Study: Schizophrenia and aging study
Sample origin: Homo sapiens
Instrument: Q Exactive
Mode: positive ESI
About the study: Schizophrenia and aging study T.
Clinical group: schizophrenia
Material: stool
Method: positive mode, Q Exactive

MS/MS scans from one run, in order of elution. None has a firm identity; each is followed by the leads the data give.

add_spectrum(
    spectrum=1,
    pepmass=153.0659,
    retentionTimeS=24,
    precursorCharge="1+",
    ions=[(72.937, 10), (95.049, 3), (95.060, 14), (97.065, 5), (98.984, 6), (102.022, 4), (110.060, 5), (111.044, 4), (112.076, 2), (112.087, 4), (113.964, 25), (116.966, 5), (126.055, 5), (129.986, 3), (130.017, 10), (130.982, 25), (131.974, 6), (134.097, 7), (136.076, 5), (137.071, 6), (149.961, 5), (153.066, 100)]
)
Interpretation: C7H9N2O2+; most likely C7H8N2O2 as [M+H]+. No structure assigned.

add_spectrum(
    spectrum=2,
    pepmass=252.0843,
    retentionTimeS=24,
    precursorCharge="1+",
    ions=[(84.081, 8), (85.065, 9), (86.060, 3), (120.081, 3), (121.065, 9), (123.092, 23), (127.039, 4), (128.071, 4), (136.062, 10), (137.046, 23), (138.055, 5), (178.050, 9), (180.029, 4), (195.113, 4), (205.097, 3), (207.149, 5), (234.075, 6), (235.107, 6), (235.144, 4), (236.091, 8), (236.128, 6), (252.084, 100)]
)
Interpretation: Ion formula C10H15NNaO5+; adduct and structure open. This ion alone may not settle the call.

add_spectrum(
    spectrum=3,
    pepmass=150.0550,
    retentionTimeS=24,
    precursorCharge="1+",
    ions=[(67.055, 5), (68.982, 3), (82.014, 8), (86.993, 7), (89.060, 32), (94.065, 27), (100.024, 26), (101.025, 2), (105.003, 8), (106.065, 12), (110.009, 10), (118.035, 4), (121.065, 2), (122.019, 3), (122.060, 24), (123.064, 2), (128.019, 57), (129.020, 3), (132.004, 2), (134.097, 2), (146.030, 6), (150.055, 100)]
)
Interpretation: Best ion formula, uncertain: C8H8NO2+.

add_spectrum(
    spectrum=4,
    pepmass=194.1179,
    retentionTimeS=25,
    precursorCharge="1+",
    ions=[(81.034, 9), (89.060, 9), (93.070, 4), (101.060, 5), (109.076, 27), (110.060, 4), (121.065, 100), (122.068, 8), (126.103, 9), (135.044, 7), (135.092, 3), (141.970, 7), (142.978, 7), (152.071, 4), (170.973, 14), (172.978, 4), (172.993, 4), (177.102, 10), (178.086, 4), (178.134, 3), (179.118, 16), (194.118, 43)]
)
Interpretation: Best ion formula, uncertain: C11H16NO2+. Confidence 0.90.
Annotated peaks: 194.118 C11H16NO2+ (precursor); 135.044 C8H7O2+ (C3H9N lost); 121.065 C8H9O+ (C3H7NO lost); 101.060 C5H9O2+ (C6H7N lost); 81.034 C5H5O+ (C6H11NO lost)

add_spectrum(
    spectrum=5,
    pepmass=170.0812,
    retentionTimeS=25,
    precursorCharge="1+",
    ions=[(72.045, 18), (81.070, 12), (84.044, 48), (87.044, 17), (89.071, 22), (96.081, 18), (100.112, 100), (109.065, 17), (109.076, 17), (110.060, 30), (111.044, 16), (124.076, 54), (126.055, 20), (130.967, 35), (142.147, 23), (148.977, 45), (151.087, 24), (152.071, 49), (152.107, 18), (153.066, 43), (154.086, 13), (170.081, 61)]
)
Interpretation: Ion formula C8H12NO3+; adduct and structure open.

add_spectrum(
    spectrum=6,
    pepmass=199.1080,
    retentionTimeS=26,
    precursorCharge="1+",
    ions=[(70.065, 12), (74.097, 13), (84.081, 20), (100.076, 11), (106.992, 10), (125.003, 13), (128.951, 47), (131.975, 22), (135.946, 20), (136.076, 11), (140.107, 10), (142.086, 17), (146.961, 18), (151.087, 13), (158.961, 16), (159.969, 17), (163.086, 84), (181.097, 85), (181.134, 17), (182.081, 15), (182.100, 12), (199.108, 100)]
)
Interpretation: Best ion formula, uncertain: C9H15N2O3+. Confidence 0.77.
Annotated peaks: 199.108 C9H15N2O3+ (precursor); 182.081 C9H12NO3+ (NH3 lost); 181.097 C9H13N2O2+ (H2O lost); 163.086 C9H11N2O+ (2 H2O lost); 151.087 C8H11N2O+ (CH4O2 lost); 142.086 C7H12NO2+ (C2H3NO lost); 140.107 C8H14NO+ (CHNO2 lost); 136.076 C8H10NO+ (CH5NO2 lost); 100.076 C5H10NO+ (C4H5NO2 lost); 84.081 C5H10N+ (C4H5NO3 lost); 74.097 C4H12N+ (C5H3NO3 lost); 70.065 C4H8N+ (C5H7NO3 lost)

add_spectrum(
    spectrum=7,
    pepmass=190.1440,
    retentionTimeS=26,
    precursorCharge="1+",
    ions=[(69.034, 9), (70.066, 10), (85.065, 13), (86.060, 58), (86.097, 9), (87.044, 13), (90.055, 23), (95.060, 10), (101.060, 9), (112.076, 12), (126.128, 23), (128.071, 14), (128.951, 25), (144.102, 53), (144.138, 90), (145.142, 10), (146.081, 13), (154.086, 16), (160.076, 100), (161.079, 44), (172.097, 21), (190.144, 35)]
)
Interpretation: C9H20NO3+; most likely C9H19NO3 as [M+H]+. No structure assigned. Class: Carboxylic acids and derivatives. Confidence 0.81.
Annotated peaks: 190.144 C9H20NO3+ (precursor); 146.081 C6H12NO3+ (C3H8 lost); 144.138 C8H18NO+ (CH2O2 lost); 144.102 C7H14NO2+ (C2H6O lost); 128.071 C6H10NO2+ (C3H10O lost); 126.128 C8H16N+ (CH2O2 + H2O lost); 112.076 C6H10NO+ (C3H10O2 lost); 101.060 C5H9O2+ (C4H11NO lost); 90.055 C3H8NO2+ (C6H12O lost); 87.044 C4H7O2+ (C5H13NO lost); 86.097 C5H12N+ (C4H8O3 lost); 86.060 C4H8NO+ (C5H12O2 lost); 85.065 C5H9O+ (C4H11NO2 lost); 70.066 C4H8N+ (C5H12O3 lost); 69.034 C4H5O+ (C5H15NO2 lost)

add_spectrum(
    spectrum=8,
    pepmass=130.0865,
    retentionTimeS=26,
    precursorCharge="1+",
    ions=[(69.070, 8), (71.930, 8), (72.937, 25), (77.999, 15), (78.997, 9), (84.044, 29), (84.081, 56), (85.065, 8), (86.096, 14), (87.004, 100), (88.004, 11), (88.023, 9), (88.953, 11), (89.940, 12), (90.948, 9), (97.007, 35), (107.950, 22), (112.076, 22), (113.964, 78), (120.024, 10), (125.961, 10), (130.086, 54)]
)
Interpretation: C6H12NO2+; most likely C6H11NO2 as [M+H]+. No structure assigned. Much of the strong signal is not assigned to this ion.

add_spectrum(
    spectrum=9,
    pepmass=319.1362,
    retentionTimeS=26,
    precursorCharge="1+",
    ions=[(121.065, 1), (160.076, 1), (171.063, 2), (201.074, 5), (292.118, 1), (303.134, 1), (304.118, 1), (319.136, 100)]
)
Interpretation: Best ion formula, uncertain: C12H24NaO8+. Confidence 0.65.
Annotated peaks: 319.136 C12H24NaO8+ (precursor); 201.074 C7H14NaO5+ (C5H10O3 lost); 171.063 C6H12NaO4+ (C6H12O4 lost); 121.065 C8H9O+ (C4H15NaO7 lost)

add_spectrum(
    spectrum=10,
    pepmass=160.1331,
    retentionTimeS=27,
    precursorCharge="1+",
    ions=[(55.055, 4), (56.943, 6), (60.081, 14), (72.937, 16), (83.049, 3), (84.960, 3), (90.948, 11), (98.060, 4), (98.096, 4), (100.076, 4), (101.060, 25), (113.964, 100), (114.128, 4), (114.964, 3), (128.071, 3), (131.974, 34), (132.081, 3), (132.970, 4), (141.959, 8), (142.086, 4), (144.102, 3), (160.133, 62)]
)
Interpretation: Ion formula C8H18NO2+; adduct and structure open. Much of the strong signal is not assigned to this ion.

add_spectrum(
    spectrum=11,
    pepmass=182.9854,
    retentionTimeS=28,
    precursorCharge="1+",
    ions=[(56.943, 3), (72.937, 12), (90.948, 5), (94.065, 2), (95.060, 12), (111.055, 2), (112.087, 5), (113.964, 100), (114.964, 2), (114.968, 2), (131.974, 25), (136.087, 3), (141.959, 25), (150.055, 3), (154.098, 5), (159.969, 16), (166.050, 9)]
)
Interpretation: Likely inorganic or metal-containing ion. Confidence 0.80.

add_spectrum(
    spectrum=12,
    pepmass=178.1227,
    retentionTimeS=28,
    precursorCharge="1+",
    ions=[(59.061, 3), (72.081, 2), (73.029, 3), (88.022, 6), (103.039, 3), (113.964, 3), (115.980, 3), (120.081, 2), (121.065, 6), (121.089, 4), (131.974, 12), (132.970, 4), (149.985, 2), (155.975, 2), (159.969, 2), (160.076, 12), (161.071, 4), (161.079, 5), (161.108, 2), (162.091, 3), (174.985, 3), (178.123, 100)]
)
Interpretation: Best ion formula, uncertain: C11H16NO+.

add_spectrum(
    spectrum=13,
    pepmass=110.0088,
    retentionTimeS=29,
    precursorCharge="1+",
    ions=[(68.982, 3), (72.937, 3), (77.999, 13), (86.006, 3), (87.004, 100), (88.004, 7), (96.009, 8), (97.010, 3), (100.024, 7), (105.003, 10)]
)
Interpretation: Reads as magnesium adduct ion (MgC3H4NO2+). Confidence 0.94.

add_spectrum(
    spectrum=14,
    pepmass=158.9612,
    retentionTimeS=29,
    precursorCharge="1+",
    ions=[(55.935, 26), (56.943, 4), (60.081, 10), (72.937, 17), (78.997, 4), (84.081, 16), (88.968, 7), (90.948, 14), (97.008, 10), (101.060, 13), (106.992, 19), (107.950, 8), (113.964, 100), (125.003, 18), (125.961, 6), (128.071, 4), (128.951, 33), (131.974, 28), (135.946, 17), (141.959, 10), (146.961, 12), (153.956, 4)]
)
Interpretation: Likely inorganic or metal-containing ion. Confidence 0.80.

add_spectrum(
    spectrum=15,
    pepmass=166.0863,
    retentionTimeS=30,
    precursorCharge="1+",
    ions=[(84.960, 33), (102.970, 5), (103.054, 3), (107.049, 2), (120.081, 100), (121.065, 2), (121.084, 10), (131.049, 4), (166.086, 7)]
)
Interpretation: Likely Phenylalanine, NC(Cc1ccccc1)C(=O)O (C9H11NO2, [M+H]+). Confidence 0.83.
Possible structures for C9H11NO2 [M+H]+ (probability): 0.83 Phenylalanine, NC(Cc1ccccc1)C(=O)O; 0.17 other
Annotated peaks: 166.086 C9H12NO2+ (precursor); 120.081 C8H10N+ phenylalanine immonium

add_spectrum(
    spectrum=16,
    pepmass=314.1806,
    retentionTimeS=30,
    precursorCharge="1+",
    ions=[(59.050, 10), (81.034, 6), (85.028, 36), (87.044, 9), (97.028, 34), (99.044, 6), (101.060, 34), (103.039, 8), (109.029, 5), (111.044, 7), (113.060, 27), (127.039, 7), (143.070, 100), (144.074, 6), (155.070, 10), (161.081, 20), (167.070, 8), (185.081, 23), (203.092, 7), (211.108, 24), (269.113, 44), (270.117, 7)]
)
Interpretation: C12H28NO8+; most likely C12H24O8 as [M+NH4]+. No structure assigned. Confidence 0.78.
Annotated peaks: 203.092 C9H15O5+ (C3H13NO3 lost); 185.081 C9H13O4+ (C3H15NO4 lost); 167.070 C9H11O3+ (C3H17NO5 lost); 161.081 C7H13O4+ (C5H15NO4 lost); 155.070 C8H11O3+ (C4H17NO5 lost); 143.070 C7H11O3+ (C5H17NO5 lost); 127.039 C6H7O3+ (C6H21NO5 lost); 113.060 C6H9O2+; 111.044 C6H7O2+; 109.029 C6H5O2+; 103.039 C4H7O3+; 101.060 C5H9O2+; 99.044 C5H7O2+; 97.028 C5H5O2+; 87.044 C4H7O2+; 85.028 C4H5O2+; 81.034 C5H5O+; 59.050 C3H7O+

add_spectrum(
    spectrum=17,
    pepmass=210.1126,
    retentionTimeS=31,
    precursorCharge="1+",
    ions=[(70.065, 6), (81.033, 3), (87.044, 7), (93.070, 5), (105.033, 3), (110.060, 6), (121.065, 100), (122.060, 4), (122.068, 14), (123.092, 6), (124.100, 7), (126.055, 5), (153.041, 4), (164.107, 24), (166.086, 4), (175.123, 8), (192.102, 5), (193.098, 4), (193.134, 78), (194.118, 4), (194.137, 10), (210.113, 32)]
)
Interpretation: C11H16NO3+; most likely C11H15NO3 as [M+H]+. No structure assigned. Confidence 0.87.
Annotated peaks: 210.113 C11H16NO3+ (precursor); 192.102 C11H14NO2+ (H2O lost); 164.107 C10H14NO+ (CH2O2 lost); 126.055 C6H8NO2+ (C5H8O lost); 122.060 C7H8NO+ (C4H8O2 lost); 121.065 C8H9O+ (C3H7NO2 lost); 110.060 C6H8NO+ (C5H8O2 lost); 93.070 C7H9+ (C4H7NO3 lost); 87.044 C4H7O2+ (C7H9NO lost); 70.065 C4H8N+ (C7H8O3 lost)

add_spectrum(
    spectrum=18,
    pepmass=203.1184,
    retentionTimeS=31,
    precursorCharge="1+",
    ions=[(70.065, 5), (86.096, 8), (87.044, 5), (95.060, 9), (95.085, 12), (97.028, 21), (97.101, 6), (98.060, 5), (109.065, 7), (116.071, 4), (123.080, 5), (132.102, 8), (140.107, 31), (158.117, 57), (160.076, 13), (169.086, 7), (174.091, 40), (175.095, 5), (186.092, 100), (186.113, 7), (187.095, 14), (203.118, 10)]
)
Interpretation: Best ion formula, uncertain: C12H15N2O+. Confidence 0.86.
Annotated peaks: 203.118 C12H15N2O+ (precursor); 186.092 C12H12NO+ (NH3 lost); 174.091 C11H12NO+ (CH3N lost); 160.076 C10H10NO+ (C2H5N lost); 123.080 C8H11O+ (C4H4N2 lost); 109.065 C7H9O+ (C5H6N2 lost); 98.060 C5H8NO+ (C7H7N lost); 95.085 C7H11+ (C5H4N2O lost); 95.060 C5H7N2+ (C7H8O lost); 70.065 C4H8N+ (C8H7NO lost)

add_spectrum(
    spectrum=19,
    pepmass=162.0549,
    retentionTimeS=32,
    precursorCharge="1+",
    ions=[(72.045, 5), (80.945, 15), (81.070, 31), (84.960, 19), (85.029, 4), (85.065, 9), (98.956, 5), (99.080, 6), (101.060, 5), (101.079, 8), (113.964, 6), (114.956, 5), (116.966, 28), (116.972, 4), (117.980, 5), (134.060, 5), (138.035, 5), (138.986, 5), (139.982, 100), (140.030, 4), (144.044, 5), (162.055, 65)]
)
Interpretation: Best ion formula, uncertain: C9H8NO2+. Much of the strong signal is not assigned to this ion.

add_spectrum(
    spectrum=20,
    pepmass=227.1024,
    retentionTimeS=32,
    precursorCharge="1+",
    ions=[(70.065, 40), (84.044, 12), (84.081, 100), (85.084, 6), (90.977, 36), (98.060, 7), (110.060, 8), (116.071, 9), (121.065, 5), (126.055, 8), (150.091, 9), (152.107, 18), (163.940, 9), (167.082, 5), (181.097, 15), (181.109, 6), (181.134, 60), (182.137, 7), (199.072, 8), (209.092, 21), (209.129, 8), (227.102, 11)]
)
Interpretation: C10H15N2O4+; most likely C10H14N2O4 as [M+H]+. No structure assigned. Class: Carboxylic acids and derivatives. Confidence 0.89.
Annotated peaks: 227.102 C10H15N2O4+ (precursor); 209.092 C10H13N2O3+ (H2O lost); 199.072 C8H11N2O4+ (C2H4 lost); 181.097 C9H13N2O2+ (CH2O2 lost); 167.082 C8H11N2O2+ (C2H4O2 lost); 152.107 C9H14NO+ (CHNO3 lost); 150.091 C9H12NO+ (CH3NO3 lost); 126.055 C6H8NO2+ (C4H7NO2 lost); 121.065 C8H9O+ (C2H6N2O3 lost); 116.071 C5H10NO2+ (C5H5NO2 lost); 110.060 C6H8NO+ (C4H7NO3 lost); 98.060 C5H8NO+ (C5H7NO3 lost); 84.081 C5H10N+ (C5H5NO4 lost); 84.044 C4H6NO+ (C6H9NO3 lost); 70.065 C4H8N+ (C6H7NO4 lost)

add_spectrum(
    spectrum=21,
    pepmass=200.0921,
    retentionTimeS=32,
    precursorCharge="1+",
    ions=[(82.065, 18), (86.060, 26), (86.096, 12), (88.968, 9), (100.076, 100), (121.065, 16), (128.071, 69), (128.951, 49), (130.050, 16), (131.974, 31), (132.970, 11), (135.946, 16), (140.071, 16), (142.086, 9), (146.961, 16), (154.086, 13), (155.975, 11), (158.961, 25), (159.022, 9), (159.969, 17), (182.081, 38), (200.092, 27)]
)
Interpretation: Best ion formula, uncertain: C9H14NO4+. Confidence 0.78.
Annotated peaks: 200.092 C9H14NO4+ (precursor); 182.081 C9H12NO3+ (H2O lost); 154.086 C8H12NO2+ (CH2O2 lost); 142.086 C7H12NO2+ (C2H2O2 lost); 140.071 C7H10NO2+ (C2H4O2 lost); 130.050 C5H8NO3+ (C4H6O lost); 128.071 C6H10NO2+ (C3H4O2 lost); 121.065 C8H9O+ (CH5NO3 lost); 100.076 C5H10NO+ (C4H4O3 lost); 86.096 C5H12N+ (C4H2O4 lost); 86.060 C4H8NO+ (C5H6O3 lost); 82.065 C5H8N+ (C4H6O4 lost)

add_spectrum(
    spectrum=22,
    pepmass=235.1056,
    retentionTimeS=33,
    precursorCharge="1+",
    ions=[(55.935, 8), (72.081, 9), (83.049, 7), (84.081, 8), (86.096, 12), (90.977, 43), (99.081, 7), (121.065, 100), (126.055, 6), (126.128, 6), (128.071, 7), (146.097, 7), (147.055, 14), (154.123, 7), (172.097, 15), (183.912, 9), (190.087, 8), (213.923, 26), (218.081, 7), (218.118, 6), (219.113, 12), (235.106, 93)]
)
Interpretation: C10H16N2NaO3+; most likely C10H16N2O3 as [M+Na]+. No structure assigned. This ion alone may not settle the call. Confidence 0.89.
Annotated peaks: 235.106 C10H16N2NaO3+ (precursor); 172.097 C8H14NO3+ (C2H2NNa lost); 154.123 C9H16NO+ (CNNaO2 lost); 147.055 C8H7N2O+ (C2H9NaO2 lost); 146.097 C10H12N+ (H4NNaO3 lost); 128.071 C6H10NO2+ (C4H6NNaO lost); 126.128 C8H16N+ (C2NNaO3 lost); 126.055 C6H8NO2+ (C4H8NNaO lost); 121.065 C8H9O+ (C2H7N2NaO2 lost); 99.081 C6H11O+ (C4H5N2NaO2 lost); 86.096 C5H12N+ (C5H4NNaO3 lost); 84.081 C5H10N+ (C5H6NNaO3 lost); 83.049 C5H7O+ (C5H9N2NaO2 lost); 72.081 C4H10N+ (C6H6NNaO3 lost)
